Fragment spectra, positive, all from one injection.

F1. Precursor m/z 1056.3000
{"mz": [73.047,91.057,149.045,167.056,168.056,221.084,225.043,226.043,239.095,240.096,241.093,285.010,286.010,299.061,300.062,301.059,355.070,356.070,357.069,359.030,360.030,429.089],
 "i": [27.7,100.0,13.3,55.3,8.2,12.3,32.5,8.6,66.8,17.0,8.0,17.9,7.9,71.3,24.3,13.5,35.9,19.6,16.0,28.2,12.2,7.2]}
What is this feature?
Likely siloxane background ion. Confidence 0.95. Retention 7.6 min.

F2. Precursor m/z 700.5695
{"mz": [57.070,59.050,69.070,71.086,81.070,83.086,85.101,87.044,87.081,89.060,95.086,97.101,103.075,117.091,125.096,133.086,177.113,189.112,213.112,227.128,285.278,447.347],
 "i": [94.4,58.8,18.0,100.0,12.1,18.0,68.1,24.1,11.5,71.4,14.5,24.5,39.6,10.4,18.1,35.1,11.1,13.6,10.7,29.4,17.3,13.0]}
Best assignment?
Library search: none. Candidate ion formulas, none certain: C40H78NO8+, score 0.55. If right, neutral C40H77NO8, [M+H]+. Under C40H78NO8+: assigned ions: 285.278 C18H37O2+, 227.128 C12H19O4+, 213.112 C11H17O4+, 189.112 C9H17O4+, 117.091 C6H13O2+, 103.075 C5H11O2+, 97.101 C7H13+, 95.086 C7H11+, 87.081 C5H11O+, 87.044 C4H7O2+, 85.101 C6H13+, 83.086 C6H11+, 81.070 C6H9+, 71.086 C5H11+, 69.070 C5H9+, 59.050 C3H7O+, 57.070 C4H9+. Retention 5.8 min.

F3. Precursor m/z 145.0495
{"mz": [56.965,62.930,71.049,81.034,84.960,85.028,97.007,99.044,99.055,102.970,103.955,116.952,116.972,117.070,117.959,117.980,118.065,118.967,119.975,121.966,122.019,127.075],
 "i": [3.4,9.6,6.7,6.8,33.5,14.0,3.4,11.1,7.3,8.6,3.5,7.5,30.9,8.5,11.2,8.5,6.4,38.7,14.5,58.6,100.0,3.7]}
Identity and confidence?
Composition C6H9O4+; not identified further. Much of the strong signal is not assigned to this ion. Retention 9.0 min.

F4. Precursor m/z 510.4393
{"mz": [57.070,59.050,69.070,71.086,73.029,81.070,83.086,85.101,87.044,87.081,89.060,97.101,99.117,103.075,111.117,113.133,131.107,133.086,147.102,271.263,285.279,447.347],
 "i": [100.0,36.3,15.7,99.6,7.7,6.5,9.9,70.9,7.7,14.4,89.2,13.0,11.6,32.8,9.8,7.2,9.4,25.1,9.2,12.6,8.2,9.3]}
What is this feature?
Tentatively CCCCCCCCCCCCCCCOCCOCCOCCOCCOCCOCCO or a related isomer (C27H56O7, [M+NH4]+). Likely class: Organooxygen compounds. Confidence 0.52. Retention 5.8 min.
Assigned peaks: 271.263 = C17H35O2+; 147.102 = C7H15O3+; 131.107 = C7H15O2+; 113.133 = C8H17+; 111.117 = C8H15+; 103.075 = C5H11O2+; 99.117 = C7H15+; 97.101 = C7H13+; 87.081 = C5H11O+; 87.044 = C4H7O2+; 85.101 = C6H13+; 83.086 = C6H11+; 81.070 = C6H9+; 73.029 = C3H5O2+; 71.086 = C5H11+; 69.070 = C5H9+; 59.050 = C3H7O+; 57.070 = C4H9+
Candidates for C27H56O7 [M+NH4]+, with the chance of each: CCCCCCCCCCCCCCCOCCOCCOCCOCCOCCOCCO, p=36%; CCCCCCCCCCCCOCCOCCOCCOCCOCCOCCOC(C)C, p=5%; not listed, p=59%

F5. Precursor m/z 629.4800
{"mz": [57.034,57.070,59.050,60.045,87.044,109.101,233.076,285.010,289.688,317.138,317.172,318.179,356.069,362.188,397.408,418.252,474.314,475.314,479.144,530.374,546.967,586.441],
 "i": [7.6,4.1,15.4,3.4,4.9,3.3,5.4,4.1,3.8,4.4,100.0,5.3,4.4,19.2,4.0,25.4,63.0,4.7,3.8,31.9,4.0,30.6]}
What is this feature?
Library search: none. No confident formula. Fragments with one fitting formula: 59.050 C3H7O+, 57.034 C3H5O+. Retention 7.1 min.

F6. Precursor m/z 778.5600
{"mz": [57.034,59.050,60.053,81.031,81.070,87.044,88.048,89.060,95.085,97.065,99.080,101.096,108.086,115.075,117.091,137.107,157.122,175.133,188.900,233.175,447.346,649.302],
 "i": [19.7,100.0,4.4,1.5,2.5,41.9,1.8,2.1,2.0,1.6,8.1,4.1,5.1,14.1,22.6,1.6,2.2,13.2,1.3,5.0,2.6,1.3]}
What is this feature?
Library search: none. No confident formula. Fragments with one fitting formula: 87.044 C4H7O2+, 59.050 C3H7O+, 57.034 C3H5O+. Retention 6.9 min.

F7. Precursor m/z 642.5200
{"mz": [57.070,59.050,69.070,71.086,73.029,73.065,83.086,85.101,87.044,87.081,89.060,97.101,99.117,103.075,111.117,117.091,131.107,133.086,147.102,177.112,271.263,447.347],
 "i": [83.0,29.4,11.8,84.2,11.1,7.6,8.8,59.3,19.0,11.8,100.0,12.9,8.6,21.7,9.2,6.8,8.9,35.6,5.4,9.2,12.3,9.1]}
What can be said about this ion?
Likely formula C33H68O10 ([M+NH4]+, ion C33H72NO10+). Likely class: Organooxygen compounds. Confidence 0.96. Retention 5.7 min.
Assigned peaks: 271.263 = C17H35O2+; 177.112 = C8H17O4+; 147.102 = C7H15O3+; 131.107 = C7H15O2+; 117.091 = C6H13O2+; 111.117 = C8H15+; 103.075 = C5H11O2+; 99.117 = C7H15+; 97.101 = C7H13+; 89.060 = C4H9O2+; 87.081 = C5H11O+; 87.044 = C4H7O2+; 85.101 = C6H13+; 83.086 = C6H11+; 73.065 = C4H9O+; 73.029 = C3H5O2+; 71.086 = C5H11+; 69.070 = C5H9+; 59.050 = C3H7O+; 57.070 = C4H9+
Candidates for C33H68O10 [M+NH4]+, with the chance of each: CCCCCCCCCCCCOCC(C)OCC(C)OCC(C)OCCOCCOCCOCCOCCOCCO, p=15%; CCCCCCCCCCCCCOCC(C)OCC(C)OCCOCCOCCOCCOCCOCCOCCO, p=6%; not listed, p=79%

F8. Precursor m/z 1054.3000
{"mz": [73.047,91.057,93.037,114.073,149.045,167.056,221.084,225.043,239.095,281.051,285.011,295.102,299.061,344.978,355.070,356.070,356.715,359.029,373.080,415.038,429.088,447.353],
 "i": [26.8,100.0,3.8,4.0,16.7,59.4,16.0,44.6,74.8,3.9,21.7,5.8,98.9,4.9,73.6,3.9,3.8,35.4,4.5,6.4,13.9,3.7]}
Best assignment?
Likely siloxane background ion. Confidence 0.95. Retention 6.9 min.

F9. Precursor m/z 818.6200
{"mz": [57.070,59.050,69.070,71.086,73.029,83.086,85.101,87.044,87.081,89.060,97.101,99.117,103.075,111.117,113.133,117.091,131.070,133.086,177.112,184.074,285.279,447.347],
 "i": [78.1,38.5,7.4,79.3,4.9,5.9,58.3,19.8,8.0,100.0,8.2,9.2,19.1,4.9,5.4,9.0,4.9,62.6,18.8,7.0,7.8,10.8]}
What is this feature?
Likely formula C41H84O14 ([M+NH4]+, ion C41H88NO14+). Likely class: Organooxygen compounds. Confidence 0.90. Retention 5.7 min.
Assigned peaks: 447.347 = C28H47O4+; 285.279 = C18H37O2+; 177.112 = C8H17O4+; 131.070 = C6H11O3+; 117.091 = C6H13O2+; 113.133 = C8H17+; 111.117 = C8H15+; 103.075 = C5H11O2+; 99.117 = C7H15+; 97.101 = C7H13+; 89.060 = C4H9O2+; 87.081 = C5H11O+; 87.044 = C4H7O2+; 85.101 = C6H13+; 83.086 = C6H11+; 73.029 = C3H5O2+; 71.086 = C5H11+; 69.070 = C5H9+; 59.050 = C3H7O+; 57.070 = C4H9+
Candidates for C41H84O14 [M+NH4]+, with the chance of each: CCCCCCCCCCCCCCCOCCOCCOCCOCCOCCOCCOCCOCCOCCOCCOCCOCCOCCO, p=51%; not listed, p=49%

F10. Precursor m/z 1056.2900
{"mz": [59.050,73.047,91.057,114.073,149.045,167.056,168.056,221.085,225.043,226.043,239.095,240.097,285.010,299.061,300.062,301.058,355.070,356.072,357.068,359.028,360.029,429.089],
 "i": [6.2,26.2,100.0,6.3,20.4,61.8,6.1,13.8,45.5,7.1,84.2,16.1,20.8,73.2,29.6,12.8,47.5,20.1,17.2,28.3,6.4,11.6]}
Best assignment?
Likely siloxane background ion. Confidence 0.95. Retention 6.7 min.

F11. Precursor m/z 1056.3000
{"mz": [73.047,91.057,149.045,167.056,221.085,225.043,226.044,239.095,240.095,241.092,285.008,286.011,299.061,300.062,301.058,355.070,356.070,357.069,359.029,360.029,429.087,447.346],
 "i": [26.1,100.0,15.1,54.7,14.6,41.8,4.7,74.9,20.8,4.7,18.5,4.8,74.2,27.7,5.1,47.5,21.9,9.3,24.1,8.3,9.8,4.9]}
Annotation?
Likely siloxane background ion. Confidence 0.95. Retention 7.3 min.

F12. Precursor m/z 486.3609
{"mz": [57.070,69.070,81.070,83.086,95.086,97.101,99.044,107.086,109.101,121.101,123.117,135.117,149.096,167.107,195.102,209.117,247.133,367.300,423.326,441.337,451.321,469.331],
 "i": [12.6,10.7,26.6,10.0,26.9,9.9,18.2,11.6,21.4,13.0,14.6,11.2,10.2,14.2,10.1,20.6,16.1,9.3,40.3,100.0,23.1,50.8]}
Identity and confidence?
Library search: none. No confident formula. Fragments with one fitting formula: 135.117 C10H15+, 123.117 C9H15+, 109.101 C8H13+, 107.086 C8H11+, 97.101 C7H13+, 95.086 C7H11+, 83.086 C6H11+, 81.070 C6H9+, 69.070 C5H9+, 57.070 C4H9+. Retention 5.8 min.

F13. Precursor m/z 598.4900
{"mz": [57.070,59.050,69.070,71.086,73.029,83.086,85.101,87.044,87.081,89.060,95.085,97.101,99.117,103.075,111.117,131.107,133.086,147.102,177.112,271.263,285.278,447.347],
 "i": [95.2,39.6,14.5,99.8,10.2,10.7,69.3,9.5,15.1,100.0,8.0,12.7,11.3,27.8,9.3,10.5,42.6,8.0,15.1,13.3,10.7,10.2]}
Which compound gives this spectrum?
Tentatively CCCCCCCCCCCCCCCOCCOCCOCCOCCOCCOCCOCCOCCO or a related isomer (C31H64O9, [M+NH4]+). Likely class: Organooxygen compounds. Confidence 0.52. Retention 5.7 min.
Assigned peaks: 285.278 = C18H37O2+; 271.263 = C17H35O2+; 147.102 = C7H15O3+; 131.107 = C7H15O2+; 111.117 = C8H15+; 103.075 = C5H11O2+; 99.117 = C7H15+; 97.101 = C7H13+; 95.085 = C7H11+; 87.081 = C5H11O+; 87.044 = C4H7O2+; 85.101 = C6H13+; 83.086 = C6H11+; 73.029 = C3H5O2+; 71.086 = C5H11+; 69.070 = C5H9+; 59.050 = C3H7O+; 57.070 = C4H9+
Candidates for C31H64O9 [M+NH4]+, with the chance of each: CCCCCCCCCCCCOCC(C)OCC(C)OCC(C)OCCOCCOCCOCCOCCO, p=20%; CCCCCCCCCCCCCCCOCCOCCOCCOCCOCCOCCOCCOCCO, p=12%; CCCCCCCCCCCCCOCC(C)OCC(C)OCCOCCOCCOCCOCCOCCO, p=6%; not listed, p=62%

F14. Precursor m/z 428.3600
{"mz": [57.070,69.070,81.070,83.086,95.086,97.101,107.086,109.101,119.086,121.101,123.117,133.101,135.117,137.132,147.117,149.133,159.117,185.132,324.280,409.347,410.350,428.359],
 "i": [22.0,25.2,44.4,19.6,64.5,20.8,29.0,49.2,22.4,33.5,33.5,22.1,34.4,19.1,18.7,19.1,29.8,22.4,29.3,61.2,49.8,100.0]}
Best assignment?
Composition C29H47O2+; not identified further. The selected precursor is its M+1 isotope peak. Confidence 0.97. Retention 6.0 min.

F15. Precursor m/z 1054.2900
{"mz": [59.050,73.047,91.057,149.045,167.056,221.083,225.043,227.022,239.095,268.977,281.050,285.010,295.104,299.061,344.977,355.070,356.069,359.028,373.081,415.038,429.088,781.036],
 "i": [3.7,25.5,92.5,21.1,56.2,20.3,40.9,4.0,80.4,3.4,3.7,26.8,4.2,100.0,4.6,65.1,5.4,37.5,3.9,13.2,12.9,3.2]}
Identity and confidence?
Likely siloxane background ion. Confidence 0.95. Retention 7.4 min.

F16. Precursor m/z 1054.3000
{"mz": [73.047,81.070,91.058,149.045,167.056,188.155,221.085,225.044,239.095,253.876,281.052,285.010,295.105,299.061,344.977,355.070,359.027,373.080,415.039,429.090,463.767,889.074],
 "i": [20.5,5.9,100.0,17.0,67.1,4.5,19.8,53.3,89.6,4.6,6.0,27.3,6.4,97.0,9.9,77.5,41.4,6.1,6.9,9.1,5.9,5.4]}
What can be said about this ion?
Likely siloxane background ion. Confidence 0.95. Retention 6.5 min.

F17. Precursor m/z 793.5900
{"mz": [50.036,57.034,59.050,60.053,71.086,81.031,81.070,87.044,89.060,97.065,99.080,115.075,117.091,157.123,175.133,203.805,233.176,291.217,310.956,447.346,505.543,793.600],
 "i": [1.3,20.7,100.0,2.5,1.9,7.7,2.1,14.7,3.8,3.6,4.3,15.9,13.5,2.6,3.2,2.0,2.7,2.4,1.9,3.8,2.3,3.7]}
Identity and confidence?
Tentative composition C46H83NO7P+. The selected precursor is its M+1 isotope peak. Confidence 0.52. Retention 7.4 min.

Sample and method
Organism or sample type: Homo sapiens
MS platform: Q Exactive
Study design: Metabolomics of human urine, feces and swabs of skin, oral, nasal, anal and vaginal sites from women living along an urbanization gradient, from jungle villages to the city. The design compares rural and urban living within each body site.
Extract: ethanol-water (9:1)
Material: anal region
Clinical group: healthy
Method: C18 positive ESI, Q Exactive
Project: Amerindians UrbanizationGradient
MassIVE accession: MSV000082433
